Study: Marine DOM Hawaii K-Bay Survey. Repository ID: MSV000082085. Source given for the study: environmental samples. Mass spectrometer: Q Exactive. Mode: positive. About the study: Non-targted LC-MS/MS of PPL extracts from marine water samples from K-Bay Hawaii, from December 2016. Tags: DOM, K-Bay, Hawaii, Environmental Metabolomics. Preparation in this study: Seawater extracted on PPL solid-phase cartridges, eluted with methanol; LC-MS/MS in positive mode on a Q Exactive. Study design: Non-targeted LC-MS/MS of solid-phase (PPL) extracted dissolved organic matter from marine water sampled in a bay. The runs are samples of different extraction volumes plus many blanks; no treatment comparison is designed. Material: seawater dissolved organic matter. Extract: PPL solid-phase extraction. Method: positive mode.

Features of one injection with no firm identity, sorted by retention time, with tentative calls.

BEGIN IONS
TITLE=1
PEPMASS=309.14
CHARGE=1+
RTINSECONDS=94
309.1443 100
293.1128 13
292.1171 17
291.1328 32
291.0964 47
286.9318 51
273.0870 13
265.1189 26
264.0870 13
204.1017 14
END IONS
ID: No formula scored well. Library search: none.

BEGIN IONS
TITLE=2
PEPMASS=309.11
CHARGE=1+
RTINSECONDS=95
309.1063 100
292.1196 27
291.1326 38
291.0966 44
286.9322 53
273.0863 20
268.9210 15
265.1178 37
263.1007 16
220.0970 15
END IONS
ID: No formula scored well. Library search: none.

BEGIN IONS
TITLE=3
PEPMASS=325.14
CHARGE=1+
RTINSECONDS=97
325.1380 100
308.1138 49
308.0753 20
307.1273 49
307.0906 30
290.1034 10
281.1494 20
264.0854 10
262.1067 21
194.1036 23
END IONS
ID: No formula scored well. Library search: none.

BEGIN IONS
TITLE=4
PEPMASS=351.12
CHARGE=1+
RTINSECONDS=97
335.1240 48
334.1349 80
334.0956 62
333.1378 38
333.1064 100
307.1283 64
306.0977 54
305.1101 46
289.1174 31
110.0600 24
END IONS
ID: No formula scored well. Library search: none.

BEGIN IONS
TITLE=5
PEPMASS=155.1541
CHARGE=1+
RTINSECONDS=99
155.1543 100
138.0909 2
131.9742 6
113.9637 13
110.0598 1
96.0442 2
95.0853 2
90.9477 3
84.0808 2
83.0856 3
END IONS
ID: Fragments with one fitting formula: 95.0853 C7H11+, 84.0808 C5H10N+, 83.0856 C6H11+. No formula scored well. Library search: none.

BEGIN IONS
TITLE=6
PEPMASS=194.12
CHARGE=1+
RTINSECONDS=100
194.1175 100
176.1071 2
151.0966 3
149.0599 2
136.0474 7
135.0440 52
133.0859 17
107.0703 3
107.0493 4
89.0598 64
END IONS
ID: Fragments with one fitting formula: 89.0598 C4H9O2+. Commonly read as 89.0598 (polyethylene glycol unit), though other structures fit. No formula scored well. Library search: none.

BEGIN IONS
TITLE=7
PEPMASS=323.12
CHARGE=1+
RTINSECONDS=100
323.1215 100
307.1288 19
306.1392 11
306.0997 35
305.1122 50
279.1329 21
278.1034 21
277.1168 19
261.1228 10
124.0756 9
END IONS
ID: No formula scored well. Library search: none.

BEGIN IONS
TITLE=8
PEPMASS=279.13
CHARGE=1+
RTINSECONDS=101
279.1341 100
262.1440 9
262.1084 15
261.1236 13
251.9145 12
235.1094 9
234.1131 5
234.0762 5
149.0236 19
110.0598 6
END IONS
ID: No formula scored well. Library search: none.

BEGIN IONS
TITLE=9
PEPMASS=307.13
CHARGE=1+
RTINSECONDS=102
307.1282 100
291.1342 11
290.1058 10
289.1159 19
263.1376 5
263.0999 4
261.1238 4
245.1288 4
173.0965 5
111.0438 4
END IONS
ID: No formula scored well. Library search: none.

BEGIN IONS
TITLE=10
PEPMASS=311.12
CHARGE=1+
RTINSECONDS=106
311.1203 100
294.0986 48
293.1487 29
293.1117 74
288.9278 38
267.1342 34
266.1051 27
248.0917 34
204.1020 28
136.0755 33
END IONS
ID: No formula scored well. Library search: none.

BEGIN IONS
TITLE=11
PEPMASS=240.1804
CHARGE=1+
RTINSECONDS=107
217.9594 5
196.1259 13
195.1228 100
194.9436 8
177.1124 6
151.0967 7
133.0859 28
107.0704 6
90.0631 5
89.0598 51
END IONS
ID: Fragments with one fitting formula: 107.0704 C4H11O3+. No formula scored well. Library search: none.

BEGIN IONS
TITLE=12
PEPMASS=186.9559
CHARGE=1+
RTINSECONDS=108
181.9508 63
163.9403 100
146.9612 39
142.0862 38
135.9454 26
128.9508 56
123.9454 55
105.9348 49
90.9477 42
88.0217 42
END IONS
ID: Likely inorganic or metal-containing ion.

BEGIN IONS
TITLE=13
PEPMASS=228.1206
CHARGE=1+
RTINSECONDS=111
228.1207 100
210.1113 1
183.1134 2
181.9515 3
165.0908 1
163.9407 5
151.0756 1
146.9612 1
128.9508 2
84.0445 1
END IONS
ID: Likely inorganic or metal-containing ion. This scan alone may not settle the call.

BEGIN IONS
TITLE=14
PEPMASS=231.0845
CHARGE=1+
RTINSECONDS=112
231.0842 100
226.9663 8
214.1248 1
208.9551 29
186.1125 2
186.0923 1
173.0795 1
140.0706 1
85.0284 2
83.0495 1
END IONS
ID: Likely calcium adduct ion: CaC8H19N2OS+.

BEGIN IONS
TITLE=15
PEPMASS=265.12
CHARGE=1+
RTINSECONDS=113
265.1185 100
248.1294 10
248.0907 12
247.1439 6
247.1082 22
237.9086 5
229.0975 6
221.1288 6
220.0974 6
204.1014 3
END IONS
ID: Likely calcium adduct ion: CaC10H22N2O2Na+.

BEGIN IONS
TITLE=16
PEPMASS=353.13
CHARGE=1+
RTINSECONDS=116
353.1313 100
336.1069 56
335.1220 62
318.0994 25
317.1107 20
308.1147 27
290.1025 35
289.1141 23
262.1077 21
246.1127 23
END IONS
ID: No formula scored well. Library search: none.

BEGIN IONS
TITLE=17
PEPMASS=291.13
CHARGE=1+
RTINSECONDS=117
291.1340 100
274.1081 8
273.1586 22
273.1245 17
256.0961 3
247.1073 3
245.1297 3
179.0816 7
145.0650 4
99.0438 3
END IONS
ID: No formula scored well. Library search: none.

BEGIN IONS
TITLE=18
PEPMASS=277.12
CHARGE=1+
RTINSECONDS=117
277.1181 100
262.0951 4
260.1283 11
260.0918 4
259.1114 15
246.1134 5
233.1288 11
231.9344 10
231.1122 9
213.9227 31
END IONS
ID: No formula scored well. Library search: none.

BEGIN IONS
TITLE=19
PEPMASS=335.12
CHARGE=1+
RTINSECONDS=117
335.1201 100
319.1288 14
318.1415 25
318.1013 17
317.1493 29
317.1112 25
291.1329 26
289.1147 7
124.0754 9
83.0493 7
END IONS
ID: No formula scored well. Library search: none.

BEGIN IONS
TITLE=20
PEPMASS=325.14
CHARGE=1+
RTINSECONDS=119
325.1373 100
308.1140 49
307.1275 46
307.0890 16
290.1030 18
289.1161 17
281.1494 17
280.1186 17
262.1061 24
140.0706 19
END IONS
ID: No formula scored well. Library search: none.

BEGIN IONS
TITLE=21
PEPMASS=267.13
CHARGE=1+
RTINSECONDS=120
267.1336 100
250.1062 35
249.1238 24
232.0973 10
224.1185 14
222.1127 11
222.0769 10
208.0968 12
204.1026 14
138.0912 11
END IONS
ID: Likely calcium adduct ion: CaC10H27O3S+.

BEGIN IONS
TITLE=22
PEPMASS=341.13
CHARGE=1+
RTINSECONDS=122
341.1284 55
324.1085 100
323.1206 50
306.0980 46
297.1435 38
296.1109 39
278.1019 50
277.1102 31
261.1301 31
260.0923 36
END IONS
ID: Likely metal adduct ion.

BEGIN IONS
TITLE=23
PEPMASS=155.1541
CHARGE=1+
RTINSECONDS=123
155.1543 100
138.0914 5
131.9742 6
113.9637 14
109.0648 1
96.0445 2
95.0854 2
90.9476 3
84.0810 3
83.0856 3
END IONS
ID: Fragments with one fitting formula: 95.0854 C7H11+, 84.0810 C5H10N+, 83.0856 C6H11+. Commonly read as 84.0810 (lysine or pipecolate immonium), though other structures fit. No formula scored well. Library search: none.

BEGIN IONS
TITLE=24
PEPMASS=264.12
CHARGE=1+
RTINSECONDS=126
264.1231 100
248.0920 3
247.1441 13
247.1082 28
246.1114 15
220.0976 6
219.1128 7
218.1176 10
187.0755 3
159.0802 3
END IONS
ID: No formula scored well. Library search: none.

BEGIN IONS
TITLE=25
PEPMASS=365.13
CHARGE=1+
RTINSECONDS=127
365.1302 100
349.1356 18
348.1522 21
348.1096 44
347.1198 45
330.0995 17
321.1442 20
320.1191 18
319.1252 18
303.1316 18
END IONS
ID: No formula scored well. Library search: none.

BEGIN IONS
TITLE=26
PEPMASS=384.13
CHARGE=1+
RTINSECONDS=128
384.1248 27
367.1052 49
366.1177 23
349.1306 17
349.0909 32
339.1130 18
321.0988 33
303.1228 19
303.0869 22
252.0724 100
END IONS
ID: No formula scored well. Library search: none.

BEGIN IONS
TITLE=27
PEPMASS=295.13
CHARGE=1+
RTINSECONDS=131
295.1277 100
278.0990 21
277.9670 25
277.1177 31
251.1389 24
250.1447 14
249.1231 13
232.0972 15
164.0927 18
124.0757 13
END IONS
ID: Likely calcium adduct ion: CaC11H24N2O3Na+.

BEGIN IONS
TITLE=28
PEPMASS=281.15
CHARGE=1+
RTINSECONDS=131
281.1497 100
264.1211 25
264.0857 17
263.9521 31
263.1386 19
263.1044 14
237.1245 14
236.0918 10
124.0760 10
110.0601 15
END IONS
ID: No formula scored well. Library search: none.

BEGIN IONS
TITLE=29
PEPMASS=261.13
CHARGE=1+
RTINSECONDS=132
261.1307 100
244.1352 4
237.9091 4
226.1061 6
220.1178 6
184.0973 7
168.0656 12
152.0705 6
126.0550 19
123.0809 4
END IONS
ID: No formula scored well. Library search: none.

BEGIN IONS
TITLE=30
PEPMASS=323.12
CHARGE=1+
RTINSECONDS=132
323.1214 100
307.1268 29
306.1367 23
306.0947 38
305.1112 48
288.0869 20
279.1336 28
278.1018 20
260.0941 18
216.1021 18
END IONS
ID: No formula scored well. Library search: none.
